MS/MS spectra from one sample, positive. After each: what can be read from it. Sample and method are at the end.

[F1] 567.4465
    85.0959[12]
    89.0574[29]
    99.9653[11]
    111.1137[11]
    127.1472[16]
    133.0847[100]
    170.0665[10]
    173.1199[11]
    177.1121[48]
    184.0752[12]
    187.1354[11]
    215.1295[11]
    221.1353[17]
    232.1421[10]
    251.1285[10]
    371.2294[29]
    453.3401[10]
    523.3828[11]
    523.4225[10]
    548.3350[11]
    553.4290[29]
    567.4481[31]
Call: C30H63O9+; most likely C30H62O9 as [M+H]+. No structure assigned. Elutes at 446 s.
Possible structures for C30H62O9 [M+H]+ (probability): CCCCCCCCCCCCCCOCCOCCOCCOCCOCCOCCOCCOCCO 38%; CC(C)(C)OCCCCCCCCCCCCOCCOCCOCCOCCOCCOCCOCCO 4%; other 58%
Assigned peaks: 127.1472 = C9H19+; 133.0847 = C6H13O3+; 177.1121 = C8H17O4+; 453.3401 = C23H49O8+; 523.3828 = C27H55O9+ loss of C3H8; 553.4290 = C29H61O9+ loss of CH2; 567.4481 = C30H63O9+ (precursor)

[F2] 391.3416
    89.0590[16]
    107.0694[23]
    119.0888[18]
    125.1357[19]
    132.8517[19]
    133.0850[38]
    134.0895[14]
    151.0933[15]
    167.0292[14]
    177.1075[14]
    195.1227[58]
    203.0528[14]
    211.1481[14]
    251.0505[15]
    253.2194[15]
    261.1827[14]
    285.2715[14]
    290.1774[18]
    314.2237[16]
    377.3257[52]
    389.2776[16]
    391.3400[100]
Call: Ion formula probably C22H47O5+. This scan alone may not settle the call. Much of the strong signal is not assigned to this ion. Elutes at 450 s.

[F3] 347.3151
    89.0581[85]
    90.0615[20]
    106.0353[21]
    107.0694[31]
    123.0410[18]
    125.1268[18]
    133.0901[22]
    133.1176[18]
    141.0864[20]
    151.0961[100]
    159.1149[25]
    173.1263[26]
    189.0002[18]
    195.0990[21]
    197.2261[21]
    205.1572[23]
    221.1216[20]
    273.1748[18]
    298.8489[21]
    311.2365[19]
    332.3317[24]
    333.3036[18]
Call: Composition C20H43O4+; not identified further. This scan alone may not settle the call. Much of the strong signal is not assigned to this ion. Elutes at 450 s.

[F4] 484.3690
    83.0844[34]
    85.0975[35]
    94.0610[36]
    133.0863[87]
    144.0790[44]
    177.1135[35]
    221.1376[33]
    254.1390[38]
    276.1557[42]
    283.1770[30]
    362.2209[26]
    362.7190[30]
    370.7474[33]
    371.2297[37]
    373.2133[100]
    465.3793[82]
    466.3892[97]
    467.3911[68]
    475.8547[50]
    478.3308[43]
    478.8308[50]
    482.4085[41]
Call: By mass alone: 133.0863 C6H13O3+, 83.0844 C6H11+. Elutes at 455 s.

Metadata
Source: Homo sapiens
Acquired on: maXis
Preparation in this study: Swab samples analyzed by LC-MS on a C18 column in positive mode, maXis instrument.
Run details: method: C18 column, positive mode, maXis; material: skin swab, foot
Dataset: Surferbiome London
MassIVE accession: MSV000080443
